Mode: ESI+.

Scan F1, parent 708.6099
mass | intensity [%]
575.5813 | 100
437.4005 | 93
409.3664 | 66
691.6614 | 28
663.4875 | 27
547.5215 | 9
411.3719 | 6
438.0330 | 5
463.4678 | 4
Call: The ion is C43H82NO6+. This scan alone may not settle the call. tR 63.2 min.

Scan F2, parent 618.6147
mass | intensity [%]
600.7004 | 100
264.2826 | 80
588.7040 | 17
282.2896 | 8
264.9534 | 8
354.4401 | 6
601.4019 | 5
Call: The ion is C41H80NO2+. This scan alone may not settle the call. Much of the strong signal is not assigned to this ion. tR 63.3 min.

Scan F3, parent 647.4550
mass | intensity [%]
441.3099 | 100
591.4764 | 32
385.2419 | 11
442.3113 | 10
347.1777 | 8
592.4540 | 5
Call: The ion is C42H64O3P+. This scan alone may not settle the call. tR 63.5 min.

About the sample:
Source: Mus musculus
Instrument: LTQ Orbitrap Velos Pro
Material: lung
Method: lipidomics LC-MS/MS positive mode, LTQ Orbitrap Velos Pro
Time: 2 days
Study: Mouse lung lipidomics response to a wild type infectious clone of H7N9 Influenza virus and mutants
Keywords: omics, lipidomics, H7N9
Accession: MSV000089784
